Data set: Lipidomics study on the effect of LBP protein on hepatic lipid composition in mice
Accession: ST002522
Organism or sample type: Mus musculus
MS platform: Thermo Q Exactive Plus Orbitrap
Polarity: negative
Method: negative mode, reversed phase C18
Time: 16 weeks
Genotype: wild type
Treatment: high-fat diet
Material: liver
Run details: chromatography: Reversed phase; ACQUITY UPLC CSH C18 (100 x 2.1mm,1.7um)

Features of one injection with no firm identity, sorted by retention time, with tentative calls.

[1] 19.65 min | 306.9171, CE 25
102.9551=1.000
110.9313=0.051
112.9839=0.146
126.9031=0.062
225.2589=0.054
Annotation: Reads as salt cluster ion (C4O4ClF6Na2-).

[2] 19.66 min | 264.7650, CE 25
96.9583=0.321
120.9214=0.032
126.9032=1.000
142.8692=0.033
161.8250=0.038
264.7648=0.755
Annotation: Likely inorganic or metal-containing ion. The spectrum may be mixed.

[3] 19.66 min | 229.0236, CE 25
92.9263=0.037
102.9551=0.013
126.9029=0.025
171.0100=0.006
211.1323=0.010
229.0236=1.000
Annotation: Likely inorganic or metal-containing ion.

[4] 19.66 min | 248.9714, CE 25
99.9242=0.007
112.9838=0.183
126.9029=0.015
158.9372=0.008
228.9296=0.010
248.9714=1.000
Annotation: Likely inorganic or metal-containing ion.

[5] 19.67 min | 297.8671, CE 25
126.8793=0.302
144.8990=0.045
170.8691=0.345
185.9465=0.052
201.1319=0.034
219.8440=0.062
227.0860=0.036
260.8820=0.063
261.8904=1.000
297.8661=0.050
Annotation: Likely inorganic or metal-containing ion.

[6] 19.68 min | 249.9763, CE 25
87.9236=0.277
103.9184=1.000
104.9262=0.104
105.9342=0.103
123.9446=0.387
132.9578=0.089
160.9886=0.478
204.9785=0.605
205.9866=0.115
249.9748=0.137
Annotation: Likely inorganic or metal-containing ion.

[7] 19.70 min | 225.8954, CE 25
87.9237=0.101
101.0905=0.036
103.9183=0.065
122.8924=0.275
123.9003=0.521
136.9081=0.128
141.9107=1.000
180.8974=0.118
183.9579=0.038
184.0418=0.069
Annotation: Likely inorganic or metal-containing ion.

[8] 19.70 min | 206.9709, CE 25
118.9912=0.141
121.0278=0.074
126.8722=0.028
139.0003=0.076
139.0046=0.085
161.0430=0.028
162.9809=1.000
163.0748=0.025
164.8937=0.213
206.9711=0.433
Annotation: Likely inorganic or metal-containing ion.
